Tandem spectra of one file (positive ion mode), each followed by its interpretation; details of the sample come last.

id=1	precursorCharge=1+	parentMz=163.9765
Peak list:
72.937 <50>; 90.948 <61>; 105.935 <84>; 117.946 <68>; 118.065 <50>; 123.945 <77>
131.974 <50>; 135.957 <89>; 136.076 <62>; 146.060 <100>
Reads as inorganic or metal-containing ion. Estimated probability 0.80. Eluted at 11.2 min.

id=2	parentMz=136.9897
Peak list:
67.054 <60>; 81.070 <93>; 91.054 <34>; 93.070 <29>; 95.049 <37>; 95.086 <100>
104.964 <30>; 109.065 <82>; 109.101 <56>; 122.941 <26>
Neutral losses: CH4O to 104.964. Eluted at 11.2 min.

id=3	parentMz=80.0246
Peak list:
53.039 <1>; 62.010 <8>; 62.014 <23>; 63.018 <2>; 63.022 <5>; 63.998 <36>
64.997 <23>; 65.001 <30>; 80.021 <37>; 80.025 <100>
Composition C2H7OS+; not identified further. What was isolated is the M+1 isotope of that ion. Eluted at 11.2 min.

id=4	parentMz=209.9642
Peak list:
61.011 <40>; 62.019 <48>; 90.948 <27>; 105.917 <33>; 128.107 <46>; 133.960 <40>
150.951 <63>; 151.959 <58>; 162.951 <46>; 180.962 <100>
Reads as inorganic or metal-containing ion. Estimated probability 0.80. Eluted at 11.2 min.

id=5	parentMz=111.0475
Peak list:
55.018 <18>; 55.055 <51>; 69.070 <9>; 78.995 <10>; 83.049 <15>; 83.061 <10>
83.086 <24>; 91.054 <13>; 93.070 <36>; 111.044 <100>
Unassigned. Eluted at 11.2 min.

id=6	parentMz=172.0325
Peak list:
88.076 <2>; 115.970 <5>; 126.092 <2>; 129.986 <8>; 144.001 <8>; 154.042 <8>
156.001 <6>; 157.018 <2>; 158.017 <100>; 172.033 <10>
Reads as metal adduct ion. Estimated probability 0.56. Eluted at 11.3 min.

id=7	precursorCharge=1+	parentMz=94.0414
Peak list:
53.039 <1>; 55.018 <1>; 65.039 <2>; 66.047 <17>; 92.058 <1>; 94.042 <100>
Neutral losses: CO to 66.047. Low-mass fragments fit 65.039 C5H5+. Eluted at 11.3 min.

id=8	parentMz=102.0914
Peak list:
56.050 <10> <C3H6N+ loss of C2H6O>; 57.070 <5> <C4H9+ loss of CH3NO>; 58.065 <20> <C3H8N+ loss of C2H4O>; 74.024 <39>; 74.060 <26> <C3H8NO+ loss of C2H4>; 74.097 <15> <C4H12N+ loss of CO>
76.031 <3>; 84.044 <9>; 85.029 <3>; 102.091 <100> <C5H12NO+ (precursor)>
Composition C5H12NO+; not identified further. Estimated probability 1.00. Eluted at 11.3 min.

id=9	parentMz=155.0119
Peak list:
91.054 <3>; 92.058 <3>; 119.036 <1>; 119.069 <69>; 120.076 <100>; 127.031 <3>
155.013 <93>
Probably not a sample metabolite as such: iron adduct ion, FeCH11N2O3+. This scan alone may not settle the call. Estimated probability 0.95. Eluted at 11.3 min.

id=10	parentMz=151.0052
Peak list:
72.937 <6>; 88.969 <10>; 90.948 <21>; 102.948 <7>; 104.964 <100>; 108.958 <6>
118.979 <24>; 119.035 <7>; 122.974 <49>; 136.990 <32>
Reads as inorganic or metal-containing ion. Estimated probability 0.80. Eluted at 11.3 min.

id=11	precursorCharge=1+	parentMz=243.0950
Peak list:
180.063 <100> <C7H9F3NO+ loss of CH5NO2>; 197.090 <29> <C7H12F3N2O+ loss of CH2O2>; 243.095 <11> <C8H14F3N2O3+ (precursor)>
[M+H]+ of C8H13F3N2O3; best candidate, uncertain: N(6)-trifluoroacetyl-lysine, NC(CCCCNC(=O)C(F)(F)F)C(=O)O. Class: Carboxylic acids and derivatives. Estimated probability 0.64. Eluted at 11.3 min.
Candidates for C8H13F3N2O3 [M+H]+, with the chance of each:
  N(6)-trifluoroacetyl-lysine, NC(CCCCNC(=O)C(F)(F)F)C(=O)O 0.64
  not listed 0.36

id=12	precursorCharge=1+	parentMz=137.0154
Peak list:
75.023 <1>; 77.039 <1>; 91.054 <5>; 101.039 <2>; 102.047 <64> <C8H6+•>; 119.049 <7>
129.045 <17>; 137.015 <100> <C8H6Cl+ (precursor)>
Tentative composition C8H6Cl+. Estimated probability 0.50. Eluted at 11.4 min.

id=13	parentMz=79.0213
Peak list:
61.011 <22> <C2H5S+ loss of H2O>; 62.019 <5>; 62.990 <2>; 63.998 <66>; 79.021 <100> <C2H7OS+ (precursor)>
Dimethyl sulfoxide, C[S+](C)[O-]; C2H6OS, [M+H]+. No standard was run. Estimated probability 0.90. Eluted at 11.4 min.
Candidates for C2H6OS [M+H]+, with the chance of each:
  Dimethyl sulfoxide, C[S+](C)[O-] 0.90
  not listed 0.10

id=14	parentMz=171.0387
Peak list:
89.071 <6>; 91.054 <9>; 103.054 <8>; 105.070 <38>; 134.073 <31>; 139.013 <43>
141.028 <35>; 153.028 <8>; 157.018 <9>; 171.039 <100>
Composition C9H10ClO+; not identified further. What was isolated is the M+2 isotope of that ion. Eluted at 11.4 min.

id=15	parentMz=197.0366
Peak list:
67.054 <2>; 84.081 <4>; 105.070 <2>; 137.015 <82> <C8H6Cl+ loss of C2H4O2>; 139.031 <4> <C8H8Cl+ loss of C2H2O2>; 155.026 <27> <C8H8ClO+ loss of C2H2O>
165.010 <76> <C9H6ClO+ loss of CH4O>; 169.042 <6> <C9H10ClO+ loss of CO>; 180.063 <100>; 197.037 <7> <C10H10ClO2+ (precursor)>
Tentative composition C10H10ClO2+. Estimated probability 0.51. Eluted at 11.4 min.

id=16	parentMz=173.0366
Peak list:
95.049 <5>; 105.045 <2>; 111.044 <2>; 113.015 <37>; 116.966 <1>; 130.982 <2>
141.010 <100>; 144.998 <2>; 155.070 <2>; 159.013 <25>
Neutral losses: CH4O to 141.010, C2H4O2 to 113.015. Ranked ion formulas (unconfirmed): C8H10ClO2+ 0.75; C7H10O3P+ 0.24. Under C8H10ClO2+: peaks explained: 141.010 C7H6ClO+, 113.015 C6H6Cl+, 95.049 C6H7O+. Eluted at 11.4 min.

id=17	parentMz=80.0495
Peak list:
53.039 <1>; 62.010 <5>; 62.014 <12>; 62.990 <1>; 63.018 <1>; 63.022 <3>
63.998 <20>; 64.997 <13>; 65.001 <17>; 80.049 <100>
Tentative composition C5H6N+. Eluted at 11.4 min.

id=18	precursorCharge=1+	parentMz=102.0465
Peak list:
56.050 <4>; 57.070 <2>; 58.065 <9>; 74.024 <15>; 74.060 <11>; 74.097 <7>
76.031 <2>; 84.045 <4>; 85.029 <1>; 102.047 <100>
Unknown. Eluted at 11.5 min.

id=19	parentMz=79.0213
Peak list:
61.011 <22> <C2H5S+ loss of H2O>; 62.019 <6>; 62.990 <2>; 63.998 <64>; 79.021 <100> <C2H7OS+ (precursor)>
Dimethyl sulfoxide, C[S+](C)[O-]; C2H6OS, [M+H]+. No standard was run. Estimated probability 0.90. Eluted at 11.5 min.
Candidates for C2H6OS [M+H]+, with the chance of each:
  Dimethyl sulfoxide, C[S+](C)[O-] 0.90
  not listed 0.10

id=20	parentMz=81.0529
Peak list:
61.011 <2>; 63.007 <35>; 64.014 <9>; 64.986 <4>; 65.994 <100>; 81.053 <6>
Tentative composition C5H6N+. What was isolated is the M+1 isotope of that ion. Eluted at 11.6 min.

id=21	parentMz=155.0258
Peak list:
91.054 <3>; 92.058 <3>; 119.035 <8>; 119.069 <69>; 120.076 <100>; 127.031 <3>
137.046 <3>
Tentative composition C8H8ClO+. May be an in-source fragment. Eluted at 11.6 min.

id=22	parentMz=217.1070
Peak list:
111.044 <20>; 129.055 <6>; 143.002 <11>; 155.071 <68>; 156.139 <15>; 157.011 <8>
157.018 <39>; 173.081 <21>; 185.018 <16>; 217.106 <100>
Low-mass fragments fit 155.071 C8H11O3+, 129.055 C6H9O3+, 111.044 C6H7O2+. Eluted at 11.6 min.

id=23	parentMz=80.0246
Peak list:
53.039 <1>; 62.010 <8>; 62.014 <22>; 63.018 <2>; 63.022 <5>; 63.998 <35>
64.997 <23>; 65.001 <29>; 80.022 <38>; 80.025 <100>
Composition C2H7OS+; not identified further. What was isolated is the M+1 isotope of that ion. Eluted at 11.6 min.

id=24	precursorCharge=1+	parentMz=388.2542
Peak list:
73.065 <1>; 87.044 <3>; 89.060 <100> <C4H9O2+>; 107.070 <1>; 131.070 <1>; 133.086 <60> <C6H13O3+>
144.014 <2>; 177.112 <11> <C8H17O4+>; 371.228 <2>
[M+NH4]+ of C16H34O9; best candidate, uncertain: Octaethylene glycol, OCCOCCOCCOCCOCCOCCOCCOCCO. Class: Organooxygen compounds. Estimated probability 0.69. Eluted at 11.6 min.
Candidates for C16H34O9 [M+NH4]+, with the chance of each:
  Octaethylene glycol, OCCOCCOCCOCCOCCOCCOCCOCCO 0.69
  not listed 0.31

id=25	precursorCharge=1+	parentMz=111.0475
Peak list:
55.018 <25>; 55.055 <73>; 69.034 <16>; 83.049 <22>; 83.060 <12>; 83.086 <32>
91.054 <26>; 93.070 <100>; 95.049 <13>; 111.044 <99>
No annotation. Eluted at 11.6 min.

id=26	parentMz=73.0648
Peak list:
53.003 <4>; 53.039 <4>; 55.055 <100> <C4H7+ loss of H2O>; 56.058 <2>; 58.042 <5>; 73.065 <67> <C4H9O+ (precursor)>
Ion C4H9O+, likely [M+H]+ of C4H8O; structure open. Class: Organooxygen compounds. Estimated probability 0.95. Eluted at 11.7 min.
Candidates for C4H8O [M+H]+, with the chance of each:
  Butanone, CCC(C)=O 0.47
  2-methylpropanal, CC(C)C=O 0.11
  not listed 0.42

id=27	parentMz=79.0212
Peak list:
61.011 <22> <C2H5S+ loss of H2O>; 62.019 <5>; 62.990 <2>; 63.998 <65>; 79.021 <100> <C2H7OS+ (precursor)>
Dimethyl sulfoxide, C[S+](C)[O-]; C2H6OS, [M+H]+. No standard was run. Estimated probability 0.90. Eluted at 11.7 min.
Candidates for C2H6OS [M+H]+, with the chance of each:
  Dimethyl sulfoxide, C[S+](C)[O-] 0.90
  not listed 0.10

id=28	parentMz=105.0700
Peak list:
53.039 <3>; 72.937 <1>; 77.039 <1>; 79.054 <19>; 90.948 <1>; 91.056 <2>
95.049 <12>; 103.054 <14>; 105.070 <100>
Composition C8H9+; not identified further. Eluted at 11.7 min.

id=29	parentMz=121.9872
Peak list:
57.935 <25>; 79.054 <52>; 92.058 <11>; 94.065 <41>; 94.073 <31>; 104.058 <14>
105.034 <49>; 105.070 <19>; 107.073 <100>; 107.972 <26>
Unassigned. Eluted at 11.7 min.

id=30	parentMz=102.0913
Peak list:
56.050 <9> <C3H6N+ loss of C2H6O>; 57.070 <4> <C4H9+ loss of CH3NO>; 58.065 <22> <C3H8N+ loss of C2H4O>; 72.081 <3> <C4H10N+ loss of CH2O>; 74.024 <37>; 74.060 <24> <C3H8NO+ loss of C2H4>
74.097 <18> <C4H12N+ loss of CO>; 84.045 <9>; 85.029 <4>; 102.092 <100> <C5H12NO+ (precursor)>
Composition C5H12NO+; not identified further. Estimated probability 1.00. Eluted at 11.8 min.

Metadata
Acquired on: Q Exactive HF
Extract: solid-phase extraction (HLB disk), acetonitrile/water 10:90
Material: river surface water
Setting: river, Luxembourg monitoring
Method: LC-HRMS Q Exactive HF, positive mode
Project: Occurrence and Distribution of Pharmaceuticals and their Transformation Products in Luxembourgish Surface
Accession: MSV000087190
